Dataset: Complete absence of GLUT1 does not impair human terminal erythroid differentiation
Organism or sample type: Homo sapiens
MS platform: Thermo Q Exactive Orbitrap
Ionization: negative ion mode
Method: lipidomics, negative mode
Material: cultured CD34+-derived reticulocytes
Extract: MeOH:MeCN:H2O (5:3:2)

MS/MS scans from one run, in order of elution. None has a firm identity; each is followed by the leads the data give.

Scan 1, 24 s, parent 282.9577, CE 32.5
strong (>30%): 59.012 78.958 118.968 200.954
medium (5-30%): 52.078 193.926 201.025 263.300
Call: Likely inorganic or metal-containing ion. Confidence 0.80. The spectrum may be mixed.

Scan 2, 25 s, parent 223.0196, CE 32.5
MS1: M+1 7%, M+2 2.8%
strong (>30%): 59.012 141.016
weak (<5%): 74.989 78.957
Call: Likely salt cluster ion: C6H9O6Na2-. Confidence 0.97.

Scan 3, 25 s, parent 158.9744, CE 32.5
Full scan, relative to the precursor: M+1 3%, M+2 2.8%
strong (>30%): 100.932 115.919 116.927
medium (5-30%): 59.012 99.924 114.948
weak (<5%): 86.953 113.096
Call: Likely inorganic or metal-containing ion. Confidence 0.80.

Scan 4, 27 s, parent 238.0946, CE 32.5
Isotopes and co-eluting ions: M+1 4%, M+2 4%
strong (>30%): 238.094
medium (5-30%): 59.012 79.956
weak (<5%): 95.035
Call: Tentative composition C8H17N2O4S-. The selected precursor is its M+1 isotope peak.

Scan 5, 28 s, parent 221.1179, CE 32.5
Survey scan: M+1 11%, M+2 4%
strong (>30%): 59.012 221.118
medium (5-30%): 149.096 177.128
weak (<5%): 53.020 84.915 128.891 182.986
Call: Likely formula C13H18O3 ([M-H]-, ion C13H17O3-).

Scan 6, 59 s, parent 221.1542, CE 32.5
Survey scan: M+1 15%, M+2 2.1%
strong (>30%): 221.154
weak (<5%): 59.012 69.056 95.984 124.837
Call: Ion formula C14H21O2-; adduct and structure open. May be an in-source fragment.

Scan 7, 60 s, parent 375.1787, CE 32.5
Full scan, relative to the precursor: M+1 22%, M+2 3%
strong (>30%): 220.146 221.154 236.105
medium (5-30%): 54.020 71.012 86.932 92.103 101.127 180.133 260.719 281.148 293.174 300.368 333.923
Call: Unassigned.

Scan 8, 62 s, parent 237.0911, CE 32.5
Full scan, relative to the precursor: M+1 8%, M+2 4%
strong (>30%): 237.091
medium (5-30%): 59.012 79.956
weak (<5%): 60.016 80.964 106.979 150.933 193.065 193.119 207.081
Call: [M-H]- of C8H18N2O4S, probably 4-(2-Hydroxyethyl)-1-piperazineethanesulfonic acid, O=S(=O)(O)CCN1CCN(CCO)CC1.

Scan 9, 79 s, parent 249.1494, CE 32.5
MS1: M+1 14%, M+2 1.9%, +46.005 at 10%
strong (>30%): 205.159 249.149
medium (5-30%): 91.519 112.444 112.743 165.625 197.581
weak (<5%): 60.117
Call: Ion formula C15H21O3-; adduct and structure open. A better scan would help confirm this. Confidence 0.97.
Assigned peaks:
249.149 = precursor
205.159 = C14H21O- (loss of CO2)

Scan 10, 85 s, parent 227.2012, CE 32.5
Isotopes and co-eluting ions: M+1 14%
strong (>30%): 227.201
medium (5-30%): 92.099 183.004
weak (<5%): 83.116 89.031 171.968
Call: Tentative composition C14H27O2-.

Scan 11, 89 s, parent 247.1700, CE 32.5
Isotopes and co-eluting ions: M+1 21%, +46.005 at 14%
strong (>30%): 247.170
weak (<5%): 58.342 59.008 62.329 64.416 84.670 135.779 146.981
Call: Ion formula C16H23O2-; adduct and structure open. This ion alone may not settle the call.

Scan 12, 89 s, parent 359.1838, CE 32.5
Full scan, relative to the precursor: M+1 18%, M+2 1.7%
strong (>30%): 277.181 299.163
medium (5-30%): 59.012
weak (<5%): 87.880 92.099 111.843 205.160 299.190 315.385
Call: Tentative composition C19H28NaO5-. This ion alone may not settle the call. Confidence 0.57.
Assigned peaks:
299.163 = C17H24NaO3- (loss of C2H4O2)

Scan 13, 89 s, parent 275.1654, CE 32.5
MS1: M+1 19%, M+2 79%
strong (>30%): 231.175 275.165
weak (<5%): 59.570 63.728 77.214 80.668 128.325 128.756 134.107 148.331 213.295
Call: Likely formula C17H24O3 ([M-H]-, ion C17H23O3-). A better scan would help confirm this. Confidence 0.84.
Assigned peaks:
275.165 = precursor
231.175 = C16H23O- (loss of CO2)
Chance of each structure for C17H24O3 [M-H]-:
3,5-Di-tert-butyl-4-hydroxycinnamic acid, (E)-, CC(C)(C)c1cc(C=CC(=O)O)cc(C(C)(C)C)c1O: 30%
something else: 70%

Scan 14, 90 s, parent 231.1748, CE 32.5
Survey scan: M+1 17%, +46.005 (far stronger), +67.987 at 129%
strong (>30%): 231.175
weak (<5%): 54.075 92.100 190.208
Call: Ion formula C16H23O-; adduct and structure open. May be an in-source fragment.

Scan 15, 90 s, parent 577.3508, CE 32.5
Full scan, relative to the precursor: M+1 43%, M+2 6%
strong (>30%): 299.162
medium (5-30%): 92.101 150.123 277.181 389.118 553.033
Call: No confident match or formula.

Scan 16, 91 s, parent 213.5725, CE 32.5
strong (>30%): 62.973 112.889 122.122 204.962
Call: Likely inorganic or metal-containing ion. Confidence 0.65.

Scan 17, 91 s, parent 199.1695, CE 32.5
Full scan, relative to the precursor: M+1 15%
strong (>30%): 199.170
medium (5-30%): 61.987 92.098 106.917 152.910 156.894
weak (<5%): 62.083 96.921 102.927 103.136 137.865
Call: Tentative composition C12H23O2-.

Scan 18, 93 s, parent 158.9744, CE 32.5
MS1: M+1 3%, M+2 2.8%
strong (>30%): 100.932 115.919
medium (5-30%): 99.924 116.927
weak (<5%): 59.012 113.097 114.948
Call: Likely inorganic or metal-containing ion. Confidence 0.80.

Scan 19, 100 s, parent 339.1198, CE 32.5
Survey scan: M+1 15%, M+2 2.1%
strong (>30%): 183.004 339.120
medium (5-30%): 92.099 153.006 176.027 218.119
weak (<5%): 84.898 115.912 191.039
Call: Tentative composition C15H19N2O7-. A better scan would help confirm this. Confidence 0.82.
Chance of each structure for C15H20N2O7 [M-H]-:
(2,4-dinitrophenyl) octyl carbonate, CCCCCCCCOC(=O)Oc1ccc([N+](=O)[O-])cc1[N+](=O)[O-]: 16%
octyl 4-hydroxy-3,5-dinitrobenzoate, CCCCCCCCOC(=O)c1cc([N+](=O)[O-])c(O)c([N+](=O)[O-])c1: 3%
something else: 81%
